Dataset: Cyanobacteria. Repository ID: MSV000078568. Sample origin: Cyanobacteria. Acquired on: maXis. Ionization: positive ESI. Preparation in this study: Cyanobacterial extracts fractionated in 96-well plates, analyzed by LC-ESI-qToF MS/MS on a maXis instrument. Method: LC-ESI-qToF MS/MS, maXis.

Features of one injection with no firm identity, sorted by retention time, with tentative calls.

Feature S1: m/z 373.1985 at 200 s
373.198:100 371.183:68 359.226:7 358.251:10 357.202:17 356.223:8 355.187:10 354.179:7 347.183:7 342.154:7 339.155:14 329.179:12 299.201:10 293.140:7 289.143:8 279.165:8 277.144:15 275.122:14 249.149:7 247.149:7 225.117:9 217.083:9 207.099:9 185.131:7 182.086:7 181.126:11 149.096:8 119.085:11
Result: Ion formula probably C20H30NaO5+.

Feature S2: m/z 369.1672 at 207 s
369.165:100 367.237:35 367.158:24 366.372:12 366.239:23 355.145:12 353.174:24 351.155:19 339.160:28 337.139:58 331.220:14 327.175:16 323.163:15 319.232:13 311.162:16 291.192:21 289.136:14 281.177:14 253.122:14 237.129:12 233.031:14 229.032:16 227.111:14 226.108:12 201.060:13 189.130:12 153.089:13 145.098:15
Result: Ion formula probably C20H26NaO5+.

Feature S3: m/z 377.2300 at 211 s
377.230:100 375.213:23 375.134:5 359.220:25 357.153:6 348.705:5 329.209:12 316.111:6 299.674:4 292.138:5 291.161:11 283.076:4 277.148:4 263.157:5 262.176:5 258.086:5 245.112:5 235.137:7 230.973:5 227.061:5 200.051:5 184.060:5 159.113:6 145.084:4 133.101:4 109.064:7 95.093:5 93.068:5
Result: Ion formula probably C20H34NaO5+.

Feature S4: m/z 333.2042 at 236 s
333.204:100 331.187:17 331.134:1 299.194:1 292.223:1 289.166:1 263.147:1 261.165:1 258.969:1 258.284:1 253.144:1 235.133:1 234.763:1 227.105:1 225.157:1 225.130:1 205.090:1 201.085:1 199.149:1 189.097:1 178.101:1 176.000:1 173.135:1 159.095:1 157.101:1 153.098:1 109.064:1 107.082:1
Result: Ion formula probably C20H29O4+. This scan alone may not settle the call.

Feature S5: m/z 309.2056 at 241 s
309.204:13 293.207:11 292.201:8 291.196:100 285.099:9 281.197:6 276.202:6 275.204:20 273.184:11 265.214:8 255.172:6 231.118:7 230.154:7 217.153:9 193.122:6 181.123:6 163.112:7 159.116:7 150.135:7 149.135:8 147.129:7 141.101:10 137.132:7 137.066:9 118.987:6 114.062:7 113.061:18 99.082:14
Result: Ion formula probably C18H29O4+.
Assigned peaks: 99.082: C6H11O+; 113.061: C6H9O2+ (C12H20O2 lost); 137.132: C10H17+ (C8H12O4 lost); 159.116: C12H15+ (C6H14O4 lost); 163.112: C11H15O+ (C7H14O3 lost); 181.123: C11H17O2+ (C7H12O2 lost); 193.122: C12H17O2+ (C6H12O2 lost); 255.172: C18H23O+ (3 H2O lost); 265.214: C17H29O2+ (CO2 lost); 273.184: C18H25O2+ (2 H2O lost); 291.196: C18H27O3+ (H2O lost); 309.204: precursor

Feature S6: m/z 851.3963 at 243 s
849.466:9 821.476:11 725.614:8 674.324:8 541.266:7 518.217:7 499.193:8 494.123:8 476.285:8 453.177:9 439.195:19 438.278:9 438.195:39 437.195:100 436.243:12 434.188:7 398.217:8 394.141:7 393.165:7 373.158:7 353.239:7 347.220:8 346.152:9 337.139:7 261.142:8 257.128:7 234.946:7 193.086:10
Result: Ion formula probably C48H60NaO12+. This scan alone may not settle the call.
Assigned peaks: 193.086: C11H13O3+

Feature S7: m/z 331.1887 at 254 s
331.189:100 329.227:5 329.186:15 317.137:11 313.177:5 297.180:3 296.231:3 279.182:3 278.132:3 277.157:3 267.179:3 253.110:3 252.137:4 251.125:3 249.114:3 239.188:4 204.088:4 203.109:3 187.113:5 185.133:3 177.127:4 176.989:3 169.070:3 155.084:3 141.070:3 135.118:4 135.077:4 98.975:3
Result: Ion formula probably C20H27O4+. This scan alone may not settle the call.

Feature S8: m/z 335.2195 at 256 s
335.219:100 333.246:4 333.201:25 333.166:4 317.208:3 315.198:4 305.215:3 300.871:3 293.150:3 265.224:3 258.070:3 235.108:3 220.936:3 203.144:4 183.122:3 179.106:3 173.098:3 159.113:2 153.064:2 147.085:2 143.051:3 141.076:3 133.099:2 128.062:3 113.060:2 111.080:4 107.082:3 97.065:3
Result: Ion formula probably C20H31O4+. This scan alone may not settle the call.

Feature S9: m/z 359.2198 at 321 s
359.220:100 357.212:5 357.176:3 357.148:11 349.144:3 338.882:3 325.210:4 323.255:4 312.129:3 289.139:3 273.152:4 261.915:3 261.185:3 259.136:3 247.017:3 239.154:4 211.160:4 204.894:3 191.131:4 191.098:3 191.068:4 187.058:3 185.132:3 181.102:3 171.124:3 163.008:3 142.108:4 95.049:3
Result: Ion formula probably C20H32NaO4+. This scan alone may not settle the call.

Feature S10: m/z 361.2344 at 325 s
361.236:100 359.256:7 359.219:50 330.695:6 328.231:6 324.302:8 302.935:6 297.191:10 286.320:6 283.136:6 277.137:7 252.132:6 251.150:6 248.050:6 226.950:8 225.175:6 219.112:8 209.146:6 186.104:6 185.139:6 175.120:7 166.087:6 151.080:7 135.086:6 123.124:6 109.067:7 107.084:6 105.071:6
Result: Ion formula probably C20H34NaO4+.

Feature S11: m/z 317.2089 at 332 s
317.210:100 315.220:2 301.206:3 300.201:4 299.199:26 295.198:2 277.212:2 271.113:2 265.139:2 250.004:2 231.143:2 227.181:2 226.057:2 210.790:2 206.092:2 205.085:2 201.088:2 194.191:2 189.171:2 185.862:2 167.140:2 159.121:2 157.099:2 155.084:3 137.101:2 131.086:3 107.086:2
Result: The ion is C20H29O3+. This scan alone may not settle the call.
Assigned peaks: 107.086: C8H11+; 131.086: C10H11+ (C10H18O3 lost); 155.084: C12H11+ (C8H18O3 lost); 205.085: C12H13O3+ (C8H16 lost); 227.181: C17H23+ (C3H6O3 lost); 299.199: C20H27O2+ (H2O lost); 317.210: precursor

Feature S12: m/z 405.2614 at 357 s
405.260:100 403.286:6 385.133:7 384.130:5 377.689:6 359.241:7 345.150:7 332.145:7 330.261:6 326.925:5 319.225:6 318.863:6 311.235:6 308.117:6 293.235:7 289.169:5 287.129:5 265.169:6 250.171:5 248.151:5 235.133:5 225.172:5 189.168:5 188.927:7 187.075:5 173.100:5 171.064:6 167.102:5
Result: Ion formula probably C24H37O5+. Another ion of the same compound would help confirm this.

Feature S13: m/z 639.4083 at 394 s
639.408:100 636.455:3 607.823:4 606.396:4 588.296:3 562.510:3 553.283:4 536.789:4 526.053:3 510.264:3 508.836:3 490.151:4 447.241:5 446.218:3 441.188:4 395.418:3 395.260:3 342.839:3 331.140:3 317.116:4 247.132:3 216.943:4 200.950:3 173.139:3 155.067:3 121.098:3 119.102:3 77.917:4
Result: Ion formula probably C33H60NaO10+. Another ion of the same compound would help confirm this.

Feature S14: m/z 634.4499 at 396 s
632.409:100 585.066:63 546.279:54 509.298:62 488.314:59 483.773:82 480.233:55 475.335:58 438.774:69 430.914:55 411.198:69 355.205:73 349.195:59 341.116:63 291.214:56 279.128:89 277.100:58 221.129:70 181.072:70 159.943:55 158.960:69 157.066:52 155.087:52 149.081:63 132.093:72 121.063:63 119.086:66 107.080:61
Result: Ion formula probably C33H64NO10+. This scan alone may not settle the call. Much of the strong signal is not assigned to this ion.

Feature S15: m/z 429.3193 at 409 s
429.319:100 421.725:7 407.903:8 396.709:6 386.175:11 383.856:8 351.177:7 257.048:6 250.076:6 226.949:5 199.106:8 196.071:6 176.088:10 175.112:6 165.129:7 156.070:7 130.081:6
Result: Ion formula probably C22H46NaO6+. Another ion of the same compound would help confirm this.

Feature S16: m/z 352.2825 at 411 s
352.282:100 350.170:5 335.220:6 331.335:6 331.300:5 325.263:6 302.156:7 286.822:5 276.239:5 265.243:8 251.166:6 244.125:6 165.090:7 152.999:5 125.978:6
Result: The ion is C19H39NNaO3+. Another ion of the same compound would help confirm this.

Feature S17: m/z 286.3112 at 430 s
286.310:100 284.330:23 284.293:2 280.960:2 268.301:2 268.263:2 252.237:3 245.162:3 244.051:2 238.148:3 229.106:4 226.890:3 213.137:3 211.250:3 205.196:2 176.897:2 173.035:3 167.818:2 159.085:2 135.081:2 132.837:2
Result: The ion is C18H40NO+. This scan alone may not settle the call.

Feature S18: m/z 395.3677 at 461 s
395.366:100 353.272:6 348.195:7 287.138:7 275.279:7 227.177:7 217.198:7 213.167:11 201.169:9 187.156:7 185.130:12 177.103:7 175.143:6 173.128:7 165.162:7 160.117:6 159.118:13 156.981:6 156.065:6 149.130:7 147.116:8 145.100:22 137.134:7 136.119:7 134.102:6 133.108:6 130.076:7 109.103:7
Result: Ion formula probably C29H47+.

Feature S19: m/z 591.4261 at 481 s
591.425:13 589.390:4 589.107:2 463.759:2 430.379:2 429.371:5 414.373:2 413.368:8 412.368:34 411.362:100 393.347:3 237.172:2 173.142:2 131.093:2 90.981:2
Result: [M+H]+ of C35H58O7; a weak lead is CCC(CCC(C)C1CCC2C3C(=O)C=C4CC(OC5OC(CO)C(O)C(O)C5O)CCC4(C)C3CCC12C)C(C)C or something close to it. Class: Steroids and steroid derivatives.
Assigned peaks: 411.362: C29H47O+ (C6H12O6 lost); 429.371: C29H49O2+ (C6H10O5 lost); 591.425: precursor
Candidates for C35H58O7 [M+H]+, with the chance of each: CCC(CCC(C)C1CCC2C3C(=O)C=C4CC(OC5OC(CO)C(O)C(O)C5O)CCC4(C)C3CCC12C)C(C)C 0.57; something else 0.43
